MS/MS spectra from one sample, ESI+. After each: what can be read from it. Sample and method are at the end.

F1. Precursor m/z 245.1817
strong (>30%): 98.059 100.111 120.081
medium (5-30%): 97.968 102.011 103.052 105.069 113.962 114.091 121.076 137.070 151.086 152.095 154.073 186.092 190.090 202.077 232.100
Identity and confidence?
By mass alone: 100.111 C6H14N+. Candidate ion formulas, none certain: C12H25N2O3+ (48% of fragment height). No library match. tR 1.8 min.

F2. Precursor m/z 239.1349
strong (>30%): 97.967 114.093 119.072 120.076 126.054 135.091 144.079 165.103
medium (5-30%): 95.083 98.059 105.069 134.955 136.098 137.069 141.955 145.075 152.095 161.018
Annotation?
No confident formula. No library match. tR 1.8 min.

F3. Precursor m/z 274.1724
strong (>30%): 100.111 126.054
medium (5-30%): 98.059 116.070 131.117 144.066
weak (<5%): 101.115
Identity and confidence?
By mass alone: 116.070 C5H10NO2+, 100.111 C6H14N+. Candidate ion formulas, none certain: C12H24N3O4+ (85% of fragment height). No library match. tR 1.8 min.

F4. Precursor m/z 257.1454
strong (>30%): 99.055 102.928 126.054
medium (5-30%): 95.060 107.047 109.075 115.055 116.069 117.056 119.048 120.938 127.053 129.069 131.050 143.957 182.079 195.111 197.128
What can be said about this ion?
By mass alone: 116.069 C5H10NO2+. No confident formula. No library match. tR 1.8 min.

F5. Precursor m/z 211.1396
strong (>30%): 105.069 [C8H9+] 115.053 [C9H7+ loss of C2H12N2O2] 129.069 [C10H9+ loss of CH10N2O2] 132.080 [C9H10N+ loss of C2H9NO2] 133.064 [C9H9O+ loss of C2H10N2O] 150.091 [C9H12NO+ loss of C2H7NO]
medium (5-30%): 98.058 [C5H8NO+] 103.052 [C8H7+] 107.047 [C7H7O+] 114.090 [C6H12NO+ loss of C5H7NO] 117.055 120.080 [C8H10N+ loss of C3H9NO2] 128.061 131.047 134.068 145.065 154.072 155.155 [C9H19N2+ loss of C2O2]
What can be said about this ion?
C11H19N2O2+; most likely C11H18N2O2 as [M+H]+. No structure assigned. Estimated probability 0.74. tR 1.9 min.

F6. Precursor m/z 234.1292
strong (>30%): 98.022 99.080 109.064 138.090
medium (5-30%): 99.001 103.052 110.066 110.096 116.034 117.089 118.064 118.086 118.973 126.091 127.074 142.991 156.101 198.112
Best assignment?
By mass alone: 118.086 C5H12NO2+. No confident formula. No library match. tR 1.9 min.

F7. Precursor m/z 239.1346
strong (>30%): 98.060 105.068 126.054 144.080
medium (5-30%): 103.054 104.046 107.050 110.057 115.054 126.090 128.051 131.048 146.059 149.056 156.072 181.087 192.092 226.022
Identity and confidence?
No confident formula. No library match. tR 2.0 min.

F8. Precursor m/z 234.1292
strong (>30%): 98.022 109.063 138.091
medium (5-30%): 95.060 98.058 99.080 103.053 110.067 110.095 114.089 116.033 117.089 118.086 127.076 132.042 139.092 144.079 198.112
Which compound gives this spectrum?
By mass alone: 118.086 C5H12NO2+. No confident formula. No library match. tR 2.0 min.

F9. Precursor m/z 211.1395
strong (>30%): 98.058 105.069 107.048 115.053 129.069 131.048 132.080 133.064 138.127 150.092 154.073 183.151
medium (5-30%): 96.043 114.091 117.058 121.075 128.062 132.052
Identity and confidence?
No confident formula. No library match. tR 2.0 min.

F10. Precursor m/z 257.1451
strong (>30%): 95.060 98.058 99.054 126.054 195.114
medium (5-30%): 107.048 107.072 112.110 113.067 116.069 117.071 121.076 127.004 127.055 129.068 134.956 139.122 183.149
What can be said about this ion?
By mass alone: 116.069 C5H10NO2+, 112.110 C7H14N+. Candidate ion formulas, none certain: C12H21N2O4+ (83% of fragment height). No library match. tR 2.1 min.

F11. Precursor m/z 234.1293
strong (>30%): 98.023 [C4H4NO2+] 109.063 [C7H9O+] 138.090 [C8H12NO+ loss of C2H8O4]
medium (5-30%): 98.060 [C5H8NO+] 99.080 [C6H11O+] 103.053 [C8H7+] 110.059 [C6H8NO+] 110.096 [C7H12N+] 116.032 [C4H6NO3+] 117.091 [C6H13O2+] 124.075 [C7H10NO+] 126.054 [C6H8NO2+] 139.092 144.079 [C10H10N+ loss of H10O5] 156.102 [C8H14NO2+ loss of C2H6O3] 170.117 [C9H16NO2+ loss of CH2O2 + H2O] 198.112 [C10H16NO3+ loss of 2 H2O] 216.123 [C10H18NO4+ loss of H2O]
Annotation?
C10H20NO5+; most likely C10H19NO5 as [M+H]+. No structure assigned. A better scan would help confirm this. Estimated probability 0.73. tR 2.1 min.
Possible structures for C10H19NO5 [M+H]+ (probability): CC(O)C(C)(C)C(O)C(=O)NCCC(=O)O, p=0.17; other, p=0.83

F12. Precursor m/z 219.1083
strong (>30%): 117.056 118.064 [C8H8N+] 129.069 [C10H9+ loss of C2H6N2O2] 130.064 [C9H8N+ loss of C3H7NO2] 143.072 146.059 [C9H8NO+ loss of C3H7NO] 156.080 [C11H10N+ loss of CH5NO2]
medium (5-30%): 115.053 [C9H7+] 128.061 131.071 132.080 [C9H10N+ loss of C3H5NO2] 142.065 [C10H8N+ loss of C2H7NO2] 144.079 [C10H10N+ loss of C2H5NO2] 146.096 [C10H12N+ loss of C2H3NO2] 157.086 158.096 [C11H12N+ loss of CH3NO2] 184.075 [C12H10NO+ loss of H2O + NH3] 202.086 [C12H12NO2+ loss of NH3]
Annotation?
C12H15N2O2+; most likely C12H14N2O2 as [M+H]+. No structure assigned. Estimated probability 0.72. tR 2.1 min.

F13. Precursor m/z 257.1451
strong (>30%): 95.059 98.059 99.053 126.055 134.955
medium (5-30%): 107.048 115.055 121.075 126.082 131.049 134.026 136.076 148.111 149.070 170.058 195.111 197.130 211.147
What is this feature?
Candidate ion formulas, none certain: C12H21N2O4+ (78% of fragment height). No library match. tR 2.1 min.

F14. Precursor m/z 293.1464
strong (>30%): 146.059 [C9H8NO+] 156.080 [C11H10N+] 202.086 [C12H12NO2+ loss of C3H9NO2]
medium (5-30%): 117.056 118.064 [C8H8N+] 129.068 [C10H9+] 130.065 [C9H8N+] 132.080 [C9H10N+] 143.072 144.080 [C10H10N+] 146.096 [C10H12N+] 158.096 [C11H12N+] 184.075 [C12H10NO+] 203.090 252.132 278.147
weak (<5%): 157.087 174.092 [C11H12NO+]
What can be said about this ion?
Ion formula probably C15H21N2O4+. Estimated probability 0.58. tR 2.1 min.

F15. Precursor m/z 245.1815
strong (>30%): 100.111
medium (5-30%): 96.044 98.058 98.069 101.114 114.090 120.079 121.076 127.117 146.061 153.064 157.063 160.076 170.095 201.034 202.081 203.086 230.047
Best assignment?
Candidate ion formulas, none certain: C12H25N2O3+ (50% of fragment height). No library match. tR 2.2 min.

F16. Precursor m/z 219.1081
strong (>30%): 117.056 118.064 [C8H8N+] 129.069 [C10H9+ loss of C2H6N2O2] 130.065 [C9H8N+ loss of C3H7NO2] 143.072 146.059 [C9H8NO+ loss of C3H7NO] 156.080 [C11H10N+ loss of CH5NO2]
medium (5-30%): 115.053 [C9H7+] 128.061 131.071 132.080 [C9H10N+ loss of C3H5NO2] 142.064 [C10H8N+ loss of C2H7NO2] 144.079 [C10H10N+ loss of C2H5NO2] 146.096 [C10H12N+ loss of C2H3NO2] 157.086 158.096 [C11H12N+ loss of CH3NO2] 184.076 [C12H10NO+ loss of H2O + NH3] 202.086 [C12H12NO2+ loss of NH3]
Annotation?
C12H15N2O2+; most likely C12H14N2O2 as [M+H]+. No structure assigned. Estimated probability 0.72. tR 2.2 min.

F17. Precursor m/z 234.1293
strong (>30%): 98.022 [C4H4NO2+] 99.079 [C6H11O+] 109.064 [C7H9O+] 138.091 [C8H12NO+ loss of C2H8O4]
medium (5-30%): 99.026 110.066 110.095 [C7H12N+] 116.033 [C4H6NO3+] 117.091 [C6H13O2+] 127.074 [C7H11O2+] 132.044 [C8H6NO+] 139.094 144.082 [C10H10N+ loss of H10O5] 156.100 [C8H14NO2+ loss of C2H6O3] 160.077 172.076 198.113 [C10H16NO3+ loss of 2 H2O] 216.123 [C10H18NO4+ loss of H2O]
Best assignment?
C10H20NO5+; most likely C10H19NO5 as [M+H]+. No structure assigned. A better scan would help confirm this. Estimated probability 0.83. tR 2.3 min.
Possible structures for C10H19NO5 [M+H]+ (probability): CC(O)C(C)(C)C(O)C(=O)NCCC(=O)O, p=0.19; other, p=0.81

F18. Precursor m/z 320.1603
strong (>30%): 128.106 [C7H14NO+] 130.085 [C6H12NO2+] 141.101 [C7H13N2O+]
medium (5-30%): 112.074 [C6H10NO+] 115.020 [C5H7OS+] 117.015 127.087 [C6H11N2O+] 132.048 [C5H10NOS+] 144.081 [C10H10N+] 148.043 [C5H10NO2S+] 156.100 [C8H14NO2+] 169.097 [C8H13N2O2+] 200.110 [C10H18NOS+] 202.087 [C9H16NO2S+] 215.104 [C9H15N2O4+] 229.986 241.093 303.137 [C13H23N2O4S+ loss of NH3]
Best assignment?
Ion formula probably C13H26N3O4S+. Estimated probability 0.59. tR 2.3 min.

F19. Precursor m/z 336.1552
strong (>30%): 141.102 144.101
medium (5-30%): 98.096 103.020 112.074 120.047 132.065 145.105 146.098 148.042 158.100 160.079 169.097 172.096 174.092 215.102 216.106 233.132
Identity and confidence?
By mass alone: 98.096 C6H12N+. Candidate ion formulas, none certain: C13H26N3O5S+ (100% of fragment height). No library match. tR 2.4 min.

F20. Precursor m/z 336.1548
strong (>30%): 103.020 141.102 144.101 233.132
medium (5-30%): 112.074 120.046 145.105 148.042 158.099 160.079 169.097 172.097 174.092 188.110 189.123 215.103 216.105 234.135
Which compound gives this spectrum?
Candidate ion formulas, none certain: C13H26N3O5S+ (100% of fragment height). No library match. tR 2.4 min.

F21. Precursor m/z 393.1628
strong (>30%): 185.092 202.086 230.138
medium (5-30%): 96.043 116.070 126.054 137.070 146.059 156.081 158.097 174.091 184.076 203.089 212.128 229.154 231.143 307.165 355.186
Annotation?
Neutral losses: C3H2O3 to 307.165. By mass alone: 116.070 C5H10NO2+. Candidate ion formulas, none certain: C19H25N2O7+ (89% of fragment height). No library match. tR 2.4 min.

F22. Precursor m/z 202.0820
strong (>30%): 117.056 118.064 [C8H8N+ loss of C4H4O2] 128.061 129.069 [C10H9+ loss of C2H3NO2] 130.065 [C9H8N+ loss of C3H4O2] 143.072 156.080 [C11H10N+ loss of CH2O2]
medium (5-30%): 115.053 [C9H7+ loss of C3H5NO2] 119.067 132.044 [C8H6NO+ loss of C4H6O] 132.080 [C9H10N+ loss of C3H2O2] 142.064 [C10H8N+ loss of C2H4O2] 146.060 [C9H8NO+ loss of C3H4O] 154.065 [C11H8N+ loss of CH4O2] 155.063 157.086 158.096 [C11H12N+ loss of CO2] 184.075 [C12H10NO+ loss of H2O]
Which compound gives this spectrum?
C12H12NO2+; most likely C12H11NO2 as [M+H]+. No structure assigned. Estimated probability 0.80. tR 2.5 min.

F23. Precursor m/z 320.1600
strong (>30%): 115.021 [C5H7OS+] 128.106 [C7H14NO+] 141.102 [C7H13N2O+]
medium (5-30%): 112.074 [C6H10NO+] 129.110 132.047 [C5H10NOS+] 142.104 144.047 [C6H10NOS+] 156.102 [C8H14NO2+] 158.099 [C8H16NS+] 169.097 [C8H13N2O2+] 189.123 [C8H17N2O3+] 200.110 [C10H18NOS+] 215.102 [C9H15N2O4+] 217.137 [C10H21N2OS+] 261.129 303.138 [C13H23N2O4S+ loss of NH3]
weak (<5%): 144.080 [C10H10N+]
Best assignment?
Ion formula probably C13H26N3O4S+. Estimated probability 0.59. tR 2.6 min.

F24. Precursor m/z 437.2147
strong (>30%): 202.086 [C12H12NO2+]
medium (5-30%): 146.059 [C9H8NO+] 156.080 [C11H10N+] 158.096 [C11H12N+] 203.089 219.113
weak (<5%): 184.076 [C12H10NO+]
Which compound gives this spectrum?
Ion formula probably C24H29N4O4+. Estimated probability 0.51. tR 2.7 min.

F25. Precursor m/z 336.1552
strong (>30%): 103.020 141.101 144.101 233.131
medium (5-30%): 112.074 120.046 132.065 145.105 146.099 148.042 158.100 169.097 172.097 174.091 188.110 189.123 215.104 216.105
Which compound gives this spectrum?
Candidate ion formulas, none certain: C13H26N3O5S+ (100% of fragment height). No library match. tR 2.8 min.

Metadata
Species: Photorhabdus or Xenorhabdus
MS platform: impact
Preparation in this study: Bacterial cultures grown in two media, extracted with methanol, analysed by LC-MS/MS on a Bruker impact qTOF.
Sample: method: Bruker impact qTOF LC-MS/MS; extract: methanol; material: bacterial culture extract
Project: PhotoXeno Thai screen
Tags: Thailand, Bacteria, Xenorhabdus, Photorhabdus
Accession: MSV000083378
